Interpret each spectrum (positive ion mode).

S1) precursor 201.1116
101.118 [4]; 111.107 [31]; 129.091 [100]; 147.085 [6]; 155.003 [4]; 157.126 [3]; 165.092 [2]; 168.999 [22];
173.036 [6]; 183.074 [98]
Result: Best ion formula, uncertain: C10H17O4+. This scan alone may not settle the call. Some main peaks are unassigned, so the spectrum may be mixed. Retention 0.4 min.

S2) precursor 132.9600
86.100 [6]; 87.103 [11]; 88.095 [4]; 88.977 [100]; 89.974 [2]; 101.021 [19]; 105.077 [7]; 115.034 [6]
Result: Likely inorganic or metal-containing ion. This scan alone may not settle the call. Retention 0.4 min.

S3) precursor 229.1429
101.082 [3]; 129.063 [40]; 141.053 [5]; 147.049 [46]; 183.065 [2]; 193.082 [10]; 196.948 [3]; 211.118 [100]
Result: Best ion formula, uncertain: C12H21O4+. This scan alone may not settle the call. Some main peaks are unassigned, so the spectrum may be mixed. Retention 0.4 min.

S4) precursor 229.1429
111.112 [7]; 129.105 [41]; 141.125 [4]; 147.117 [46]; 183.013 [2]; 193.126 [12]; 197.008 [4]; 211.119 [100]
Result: Best ion formula, uncertain: C12H21O4+. This scan alone may not settle the call. Some main peaks are unassigned, so the spectrum may be mixed. Retention 0.4 min.

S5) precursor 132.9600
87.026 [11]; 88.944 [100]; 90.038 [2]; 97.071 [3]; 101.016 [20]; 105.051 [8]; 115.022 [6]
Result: Likely inorganic or metal-containing ion. This scan alone may not settle the call. Retention 0.5 min.

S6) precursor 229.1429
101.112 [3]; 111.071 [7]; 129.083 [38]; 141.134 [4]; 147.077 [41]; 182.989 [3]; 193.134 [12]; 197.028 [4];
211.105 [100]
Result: Best ion formula, uncertain: C12H21O4+. This scan alone may not settle the call. Some main peaks are unassigned, so the spectrum may be mixed. Retention 0.5 min.

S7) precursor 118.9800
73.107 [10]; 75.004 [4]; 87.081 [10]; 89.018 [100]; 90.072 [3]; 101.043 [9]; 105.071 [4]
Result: Likely inorganic or metal-containing ion. This scan alone may not settle the call. Retention 0.5 min.

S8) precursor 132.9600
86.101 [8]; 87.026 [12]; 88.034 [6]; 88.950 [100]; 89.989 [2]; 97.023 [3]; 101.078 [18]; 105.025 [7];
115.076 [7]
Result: Likely inorganic or metal-containing ion. This scan alone may not settle the call. Retention 0.5 min.

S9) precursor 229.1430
83.117 [5]; 111.079 [8] <C7H11O+>; 129.105 [41]; 141.155 [4]; 147.117 [49] <C11H15+ loss of CH6O4>; 193.108 [13]; 196.995 [3]; 211.135 [100] <C12H19O3+ loss of H2O>
Result: C12H21O4+; most likely C12H20O4 as [M+H]+. No structure assigned. This scan alone may not settle the call. Retention 0.5 min.

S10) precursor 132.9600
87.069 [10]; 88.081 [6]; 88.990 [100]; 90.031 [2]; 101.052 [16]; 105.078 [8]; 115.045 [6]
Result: Likely inorganic or metal-containing ion. This scan alone may not settle the call. Retention 0.5 min.

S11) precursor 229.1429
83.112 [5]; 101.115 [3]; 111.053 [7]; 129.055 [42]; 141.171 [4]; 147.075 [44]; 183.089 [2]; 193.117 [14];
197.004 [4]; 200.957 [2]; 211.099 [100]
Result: Best ion formula, uncertain: C12H21O4+. This scan alone may not settle the call. Some main peaks are unassigned, so the spectrum may be mixed. Retention 0.5 min.

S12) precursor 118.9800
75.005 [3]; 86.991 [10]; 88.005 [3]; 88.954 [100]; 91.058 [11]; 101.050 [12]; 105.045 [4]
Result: Likely inorganic or metal-containing ion. This scan alone may not settle the call. Retention 0.5 min.

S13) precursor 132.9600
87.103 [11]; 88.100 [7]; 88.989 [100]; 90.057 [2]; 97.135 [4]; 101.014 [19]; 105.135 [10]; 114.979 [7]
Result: Likely inorganic or metal-containing ion. This scan alone may not settle the call. Retention 0.5 min.

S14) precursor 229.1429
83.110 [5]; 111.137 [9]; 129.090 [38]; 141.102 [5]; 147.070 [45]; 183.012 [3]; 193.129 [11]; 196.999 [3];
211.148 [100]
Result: Best ion formula, uncertain: C12H21O4+. This scan alone may not settle the call. Some main peaks are unassigned, so the spectrum may be mixed. Retention 0.5 min.

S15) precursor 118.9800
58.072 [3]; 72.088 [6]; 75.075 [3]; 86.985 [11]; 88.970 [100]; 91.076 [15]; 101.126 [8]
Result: Likely inorganic or metal-containing ion. Retention 0.5 min.

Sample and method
Species: Homo sapiens
Mass spectrometer: LTQ Orbitrap Velos (Thermo Scientific)
Material: maternal plasma
Dataset: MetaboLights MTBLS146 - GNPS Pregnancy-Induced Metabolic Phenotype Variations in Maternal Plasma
Tags: Homo sapiens
